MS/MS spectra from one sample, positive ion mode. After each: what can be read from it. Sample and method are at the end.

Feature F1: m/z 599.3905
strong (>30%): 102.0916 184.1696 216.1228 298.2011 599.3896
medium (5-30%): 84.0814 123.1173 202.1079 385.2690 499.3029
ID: Tentative composition C31H55N2O9+. It comes off at 117 s.
Peak assignments: 84.0814 C5H10N+; 102.0916 C5H12NO+; 123.1173 C9H15+; 184.1696 C11H22NO+; 202.1079 C9H16NO4+; 216.1228 C10H18NO4+; 298.2011 C16H28NO4+; 385.2690 C20H37N2O5+; 599.3896 C31H55N2O9+ precursor

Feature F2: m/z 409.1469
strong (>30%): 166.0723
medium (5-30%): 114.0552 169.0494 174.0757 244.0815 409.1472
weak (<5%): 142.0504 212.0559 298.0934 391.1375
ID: Tentative composition C18H26NaO9+. A better scan would help confirm this. Much of the strong signal is not assigned to this ion. It comes off at 117 s.

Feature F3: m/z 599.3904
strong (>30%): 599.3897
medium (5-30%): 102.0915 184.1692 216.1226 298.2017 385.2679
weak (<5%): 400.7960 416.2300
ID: Ranked ion formulas (unconfirmed): C31H55N2O9+, score 0.31. Small ions: 102.0915 C5H12NO+. It comes off at 118 s.

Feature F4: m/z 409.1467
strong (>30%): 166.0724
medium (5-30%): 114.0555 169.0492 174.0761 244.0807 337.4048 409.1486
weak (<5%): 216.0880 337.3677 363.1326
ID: Tentative composition C18H26NaO9+. A better scan would help confirm this. Much of the strong signal is not assigned to this ion. It comes off at 118 s.

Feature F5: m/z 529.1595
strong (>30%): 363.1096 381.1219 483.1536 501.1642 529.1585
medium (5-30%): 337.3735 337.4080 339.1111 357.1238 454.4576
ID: Ranked ion formulas (unconfirmed): C29H25N2O8+, score 0.40. Losses from the precursor: CO to 501.1642, CH2O2 to 483.1536. It comes off at 119 s.

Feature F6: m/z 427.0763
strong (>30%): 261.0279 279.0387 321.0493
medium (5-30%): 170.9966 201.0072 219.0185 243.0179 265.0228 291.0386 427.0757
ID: Ranked ion formulas (unconfirmed): C16H21NaO10P+, score 0.20; C11H25O13P2+, score 0.19. Losses from the precursor: C6H10O5 to 265.0228. It comes off at 119 s.

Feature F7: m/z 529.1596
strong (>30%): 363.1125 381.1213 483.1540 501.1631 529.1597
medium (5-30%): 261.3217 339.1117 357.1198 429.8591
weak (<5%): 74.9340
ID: Ranked ion formulas (unconfirmed): C29H25N2O8+, score 0.35. Losses from the precursor: CO to 501.1631, CH2O2 to 483.1540. It comes off at 120 s.

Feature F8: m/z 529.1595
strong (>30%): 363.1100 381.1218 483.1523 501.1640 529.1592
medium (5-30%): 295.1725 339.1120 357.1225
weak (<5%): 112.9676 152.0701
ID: Ranked ion formulas (unconfirmed): C21H29N4O10S+, score 0.09. Losses from the precursor: CO to 501.1640, CH2O2 to 483.1523. It comes off at 120 s.

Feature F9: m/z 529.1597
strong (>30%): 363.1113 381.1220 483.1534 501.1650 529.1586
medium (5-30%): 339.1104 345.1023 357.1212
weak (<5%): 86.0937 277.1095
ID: Ranked ion formulas (unconfirmed): C29H25N2O8+, score 0.39. Losses from the precursor: CO to 501.1650, CH2O2 to 483.1534. It comes off at 121 s.

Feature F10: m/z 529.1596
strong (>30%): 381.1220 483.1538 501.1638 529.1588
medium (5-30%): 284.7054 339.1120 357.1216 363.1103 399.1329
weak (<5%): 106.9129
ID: Ranked ion formulas (unconfirmed): C29H25N2O8+, score 0.38. Losses from the precursor: CO to 501.1638, CH2O2 to 483.1538. It comes off at 123 s.

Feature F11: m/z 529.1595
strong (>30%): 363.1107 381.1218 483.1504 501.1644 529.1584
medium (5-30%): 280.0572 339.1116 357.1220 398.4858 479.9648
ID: Ranked ion formulas (unconfirmed): C27H26N2NaO8+, score 0.09. Losses from the precursor: CO to 501.1644. It comes off at 124 s.

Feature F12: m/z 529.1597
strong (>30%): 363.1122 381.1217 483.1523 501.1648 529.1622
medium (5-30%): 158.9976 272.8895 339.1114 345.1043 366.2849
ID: Ranked ion formulas (unconfirmed): C20H35O12P2+, score 0.39; C25H31NaO9P+, score 0.37; C21H29N4O10S+, score 0.09. Losses from the precursor: CO to 501.1648, CH2O2 to 483.1523. It comes off at 180 s.

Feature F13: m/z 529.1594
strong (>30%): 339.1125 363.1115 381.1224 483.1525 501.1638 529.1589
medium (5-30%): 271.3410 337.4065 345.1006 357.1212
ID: Ranked ion formulas (unconfirmed): C29H25N2O8+, score 0.42; C21H29N4O10S+, score 0.09. Losses from the precursor: CO to 501.1638, CH2O2 to 483.1525. It comes off at 181 s.

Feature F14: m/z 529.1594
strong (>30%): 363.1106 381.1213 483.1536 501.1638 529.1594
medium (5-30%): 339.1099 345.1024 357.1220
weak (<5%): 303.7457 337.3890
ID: Ranked ion formulas (unconfirmed): C29H25N2O8+, score 0.34; C20H33O14S+, score 0.09; C21H29N4O10S+, score 0.09. Losses from the precursor: CO to 501.1638, CH2O2 to 483.1536. It comes off at 182 s.

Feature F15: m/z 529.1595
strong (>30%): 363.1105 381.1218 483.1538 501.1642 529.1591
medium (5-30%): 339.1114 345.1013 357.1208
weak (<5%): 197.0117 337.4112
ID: Ranked ion formulas (unconfirmed): C21H29N4O10S+, score 0.09. Losses from the precursor: CO to 501.1642, CH2O2 to 483.1538. It comes off at 182 s.

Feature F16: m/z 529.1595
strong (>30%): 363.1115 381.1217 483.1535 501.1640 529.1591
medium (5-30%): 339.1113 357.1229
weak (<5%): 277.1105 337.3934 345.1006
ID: Ranked ion formulas (unconfirmed): C29H25N2O8+, score 0.37; C21H29N4O10S+, score 0.08. Losses from the precursor: CO to 501.1640, CH2O2 to 483.1535. It comes off at 184 s.

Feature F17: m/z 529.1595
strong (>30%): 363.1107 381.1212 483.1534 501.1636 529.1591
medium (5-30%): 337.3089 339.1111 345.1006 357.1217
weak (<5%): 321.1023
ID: Ranked ion formulas (unconfirmed): C20H35O12P2+, score 0.34; C25H31NaO9P+, score 0.32. Losses from the precursor: CO to 501.1636, CH2O2 to 483.1534. It comes off at 184 s.

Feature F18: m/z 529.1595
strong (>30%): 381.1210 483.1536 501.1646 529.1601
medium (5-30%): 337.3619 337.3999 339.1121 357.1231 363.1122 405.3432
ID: Ranked ion formulas (unconfirmed): C29H25N2O8+, score 0.37. Losses from the precursor: CO to 501.1646, CH2O2 to 483.1536. It comes off at 185 s.

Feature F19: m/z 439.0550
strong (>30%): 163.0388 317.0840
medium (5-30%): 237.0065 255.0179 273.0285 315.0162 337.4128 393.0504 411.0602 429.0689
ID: Likely calcium adduct ion: CaC17H19O11+. It comes off at 194 s.

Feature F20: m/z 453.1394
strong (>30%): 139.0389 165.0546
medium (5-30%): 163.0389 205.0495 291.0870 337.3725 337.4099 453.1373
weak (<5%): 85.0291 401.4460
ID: Tentatively Catechin 7-O-glucopyranoside, OCC1OC(Oc2cc(O)c3c(c2)OC(c2ccc(O)c(O)c2)C(O)C3)C(O)C(O)C1O or a related isomer (C21H24O11, [M+H]+). Likely class: Flavonoids. It comes off at 195 s.
Structure candidates for C21H24O11 [M+H]+, most likely first: Catechin 7-O-glucopyranoside, OCC1OC(Oc2cc(O)c3c(c2)OC(c2ccc(O)c(O)c2)C(O)C3)C(O)C(O)C1O 17%; Catechin-5-O-glucoside, OCC1OC(Oc2cc(O)cc3c2CC(O)C(c2ccc(O)c(O)c2)O3)C(O)C(O)C1O 12%; Catechin 3'-glucoside, OCC1OC(Oc2cc(C3Oc4cc(O)cc(O)c4CC3O)ccc2O)C(O)C(O)C1O 3%; other 68%
Peak assignments: 85.0291 C4H5O2+; 139.0389 C7H7O3+; 163.0389 C9H7O3+; 165.0546 C9H9O3+; 205.0495 C11H9O4+; 291.0870 C15H15O6+ (C6H10O5 lost); 453.1373 C21H25O11+ precursor

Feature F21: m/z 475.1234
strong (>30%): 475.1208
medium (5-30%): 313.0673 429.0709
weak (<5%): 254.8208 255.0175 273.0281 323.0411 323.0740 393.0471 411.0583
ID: The ion is C23H23O11+. A better scan would help confirm this. It comes off at 195 s.

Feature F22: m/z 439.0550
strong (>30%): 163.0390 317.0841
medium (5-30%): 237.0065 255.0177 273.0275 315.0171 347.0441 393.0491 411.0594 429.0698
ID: Likely calcium adduct ion: CaC17H19O11+. It comes off at 196 s.

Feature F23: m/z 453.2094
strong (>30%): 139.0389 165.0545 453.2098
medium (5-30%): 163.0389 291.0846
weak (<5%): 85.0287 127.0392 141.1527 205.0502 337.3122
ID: Ranked ion formulas (unconfirmed): C21H34NaO9+, score 0.50. Small ions: 139.0389 C7H7O3+, 127.0392 C6H7O3+, 85.0287 C4H5O2+. It comes off at 199 s.

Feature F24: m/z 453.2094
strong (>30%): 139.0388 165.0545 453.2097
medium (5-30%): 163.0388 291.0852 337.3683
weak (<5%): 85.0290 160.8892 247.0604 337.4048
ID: Ranked ion formulas (unconfirmed): C21H34NaO9+, score 0.54. The first would be C21H34O9 as [M+Na]+. Assuming C21H34NaO9+: fragments: 291.0852 C13H16NaO6+, 247.0604 C13H11O5+, 165.0545 C9H9O3+, 163.0388 C9H7O3+, 139.0388 C7H7O3+, 85.0290 C4H5O2+. It comes off at 200 s.

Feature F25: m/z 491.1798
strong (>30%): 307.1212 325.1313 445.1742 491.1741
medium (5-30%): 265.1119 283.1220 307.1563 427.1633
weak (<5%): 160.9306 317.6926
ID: Ranked ion formulas (unconfirmed): C19H31N4O9S+, score 0.13. Losses from the precursor: CH2O2 to 445.1742. It comes off at 204 s.

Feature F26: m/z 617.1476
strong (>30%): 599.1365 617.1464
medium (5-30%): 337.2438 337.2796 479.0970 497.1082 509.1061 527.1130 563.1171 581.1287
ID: Likely Vicenin 2, O=c1cc(-c2ccc(O)cc2)oc2c(C3OC(CO)C(O)C(O)C3O)c(O)c(C3OC(CO)C(O)C(O)C3O)c(O)c12 (C27H30O15, [M+Na]+). Likely class: Flavonoids. It comes off at 209 s.
Structure candidates for C27H30O15 [M+Na]+, most likely first: Vicenin 2, O=c1cc(-c2ccc(O)cc2)oc2c(C3OC(CO)C(O)C(O)C3O)c(O)c(C3OC(CO)C(O)C(O)C3O)c(O)c12 81%; O=c1c(-c2ccc(O)cc2)coc2c(C3OC(CO)C(O)C(O)C3O)c(O)c(C3OC(CO)C(O)C(O)C3O)c(O)c12 4%; other 15%
Peak assignments: 497.1082 C25H21O11+ (C2H9NaO4 lost); 599.1365 C27H28NaO14+ (H2O lost); 617.1464 C27H30NaO15+ precursor

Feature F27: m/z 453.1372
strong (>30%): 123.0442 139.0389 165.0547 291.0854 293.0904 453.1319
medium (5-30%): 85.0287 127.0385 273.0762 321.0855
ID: Tentatively Catechin 6-C-glucoside, OCC1OC(c2c(O)cc3c(c2O)CC(O)C(c2ccc(O)c(O)c2)O3)C(O)C(O)C1O or a related isomer (C21H24O11, [M+H]+). A better scan would help confirm this. It comes off at 209 s.
Structure candidates for C21H24O11 [M+H]+, most likely first: Catechin 6-C-glucoside, OCC1OC(c2c(O)cc3c(c2O)CC(O)C(c2ccc(O)c(O)c2)O3)C(O)C(O)C1O 19%; epicatechin 8-C-beta-D-glucopyranoside, OCC1OC(c2c(O)cc(O)c3c2OC(c2ccc(O)c(O)c2)C(O)C3)C(O)C(O)C1O 4%; other 77%
Peak assignments: 85.0287 C4H5O2+; 123.0442 C7H7O2+; 127.0385 C6H7O3+; 139.0389 C7H7O3+; 165.0547 C9H9O3+; 273.0762 C15H13O5+ (C6H12O6 lost); 291.0854 C15H15O6+ (C6H10O5 lost)

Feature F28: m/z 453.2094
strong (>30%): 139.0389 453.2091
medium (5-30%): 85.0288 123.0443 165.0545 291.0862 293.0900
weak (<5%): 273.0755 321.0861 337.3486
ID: Ion C18H33N2O11+, likely [M+NH4]+ of C18H29NO11; structure open. A better scan would help confirm this. It comes off at 209 s.
Peak assignments: 85.0288 C4H5O2+; 123.0443 C7H7O2+; 139.0389 C7H7O3+; 165.0545 C9H9O3+; 291.0862 C15H15O6+ (C3H18N2O5 lost); 453.2091 C18H33N2O11+ precursor

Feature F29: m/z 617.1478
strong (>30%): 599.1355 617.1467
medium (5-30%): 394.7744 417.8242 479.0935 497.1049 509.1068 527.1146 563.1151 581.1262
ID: Likely Vicenin 2, O=c1cc(-c2ccc(O)cc2)oc2c(C3OC(CO)C(O)C(O)C3O)c(O)c(C3OC(CO)C(O)C(O)C3O)c(O)c12 (C27H30O15, [M+Na]+). Likely class: Flavonoids. It comes off at 210 s.
Structure candidates for C27H30O15 [M+Na]+, most likely first: Vicenin 2, O=c1cc(-c2ccc(O)cc2)oc2c(C3OC(CO)C(O)C(O)C3O)c(O)c(C3OC(CO)C(O)C(O)C3O)c(O)c12 81%; O=c1c(-c2ccc(O)cc2)coc2c(C3OC(CO)C(O)C(O)C3O)c(O)c(C3OC(CO)C(O)C(O)C3O)c(O)c12 4%; other 15%
Peak assignments: 479.0935 C23H20NaO10+ (C4H10O5 lost); 497.1049 C23H22NaO11+ (C4H8O4 lost); 527.1146 C24H24NaO12+ (C3H6O3 lost); 599.1355 C27H28NaO14+ (H2O lost); 617.1467 C27H30NaO15+ precursor

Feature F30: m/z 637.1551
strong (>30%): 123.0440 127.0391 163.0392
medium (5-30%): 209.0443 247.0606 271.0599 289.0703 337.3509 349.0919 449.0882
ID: Likely O=C(O)CC1c2c(O)cc(O)c(C3c4c(O)cc(O)cc4OC(c4ccc(O)c(O)c4)C3O)c2OC(c2ccc(O)c(O)c2)C1O (C32H28O14, [M+H]+). Likely class: Flavonoids. It comes off at 215 s.
Structure candidates for C32H28O14 [M+H]+, most likely first: O=C(O)CC1c2c(O)cc(O)c(C3c4c(O)cc(O)cc4OC(c4ccc(O)c(O)c4)C3O)c2OC(c2ccc(O)c(O)c2)C1O 71%; other 29%
Peak assignments: 123.0440 C7H7O2+; 127.0391 C6H7O3+; 163.0392 C9H7O3+; 209.0443 C10H9O5+; 247.0606 C13H11O5+; 271.0599 C15H11O5+; 289.0703 C15H13O6+ (*C1c2c(O)cc(O)cc2OC(c2ccc(O)c(O)c2)C1O); 349.0919 C17H17O8+ (*c1c(O)cc(O)c2c1OC(c1ccc(O)c(O)c1)C(O)C2CC(=O)O); 449.0882 C24H17O9+ (C8H12O5 lost)

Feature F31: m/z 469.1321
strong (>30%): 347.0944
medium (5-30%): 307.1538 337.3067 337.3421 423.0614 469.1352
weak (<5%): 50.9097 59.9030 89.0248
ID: The ion is C19H26NaO12+. A better scan would help confirm this. It comes off at 216 s.
Peak assignments: 307.1538 C17H23O5+ (C2H3NaO7 lost); 347.0944 C12H20NaO10+ (C7H6O2 lost); 469.1352 C19H26NaO12+ precursor

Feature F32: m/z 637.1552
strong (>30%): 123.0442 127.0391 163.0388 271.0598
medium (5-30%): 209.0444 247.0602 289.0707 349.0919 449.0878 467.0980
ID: Likely O=C(O)CC1c2c(O)cc(O)c(C3c4c(O)cc(O)cc4OC(c4ccc(O)c(O)c4)C3O)c2OC(c2ccc(O)c(O)c2)C1O (C32H28O14, [M+H]+). Likely class: Flavonoids. It comes off at 216 s.
Structure candidates for C32H28O14 [M+H]+, most likely first: O=C(O)CC1c2c(O)cc(O)c(C3c4c(O)cc(O)cc4OC(c4ccc(O)c(O)c4)C3O)c2OC(c2ccc(O)c(O)c2)C1O 73%; other 27%
Peak assignments: 123.0442 C7H7O2+; 127.0391 C6H7O3+; 163.0388 C9H7O3+; 209.0444 C10H9O5+; 247.0602 C13H11O5+; 271.0598 C15H11O5+; 289.0707 C15H13O6+ (*C1c2c(O)cc(O)cc2OC(c2ccc(O)c(O)c2)C1O); 349.0919 C17H17O8+ (*c1c(O)cc(O)c2c1OC(c1ccc(O)c(O)c1)C(O)C2CC(=O)O); 449.0878 C24H17O9+ (C8H12O5 lost); 467.0980 C24H19O10+ (C8H10O4 lost)

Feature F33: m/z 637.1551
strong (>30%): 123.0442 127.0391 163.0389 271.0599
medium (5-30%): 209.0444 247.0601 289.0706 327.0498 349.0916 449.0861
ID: Likely O=C(O)CC1c2c(O)cc(O)c(C3c4c(O)cc(O)cc4OC(c4ccc(O)c(O)c4)C3O)c2OC(c2ccc(O)c(O)c2)C1O (C32H28O14, [M+H]+). Likely class: Flavonoids. It comes off at 219 s.
Structure candidates for C32H28O14 [M+H]+, most likely first: O=C(O)CC1c2c(O)cc(O)c(C3c4c(O)cc(O)cc4OC(c4ccc(O)c(O)c4)C3O)c2OC(c2ccc(O)c(O)c2)C1O 73%; other 27%
Peak assignments: 123.0442 C7H7O2+; 127.0391 C6H7O3+; 163.0389 C9H7O3+; 209.0444 C10H9O5+; 247.0601 C13H11O5+; 271.0599 C15H11O5+; 289.0706 C15H13O6+ (*C1c2c(O)cc(O)cc2OC(c2ccc(O)c(O)c2)C1O); 327.0498 C17H11O7+; 349.0916 C17H17O8+ (*c1c(O)cc(O)c2c1OC(c1ccc(O)c(O)c1)C(O)C2CC(=O)O); 449.0861 C24H17O9+ (C8H12O5 lost)

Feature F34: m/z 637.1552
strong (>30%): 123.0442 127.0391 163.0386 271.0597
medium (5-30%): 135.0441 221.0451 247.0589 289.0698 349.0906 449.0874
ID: Likely O=C(O)CC1c2c(O)cc(O)c(C3c4c(O)cc(O)cc4OC(c4ccc(O)c(O)c4)C3O)c2OC(c2ccc(O)c(O)c2)C1O (C32H28O14, [M+H]+). Likely class: Flavonoids. It comes off at 220 s.
Structure candidates for C32H28O14 [M+H]+, most likely first: O=C(O)CC1c2c(O)cc(O)c(C3c4c(O)cc(O)cc4OC(c4ccc(O)c(O)c4)C3O)c2OC(c2ccc(O)c(O)c2)C1O 72%; other 28%
Peak assignments: 123.0442 C7H7O2+; 127.0391 C6H7O3+; 135.0441 C8H7O2+; 163.0386 C9H7O3+; 221.0451 C11H9O5+; 247.0589 C13H11O5+; 271.0597 C15H11O5+; 289.0698 C15H13O6+ (*C1c2c(O)cc(O)cc2OC(c2ccc(O)c(O)c2)C1O); 349.0906 C17H17O8+ (*c1c(O)cc(O)c2c1OC(c1ccc(O)c(O)c1)C(O)C2CC(=O)O); 449.0874 C24H17O9+ (C8H12O5 lost)

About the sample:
Species: Neoblechnum brasiliense
Mass spectrometer: Orbitrap Fusion
Material: leaf
Setting: botanical garden, adult live plants
Data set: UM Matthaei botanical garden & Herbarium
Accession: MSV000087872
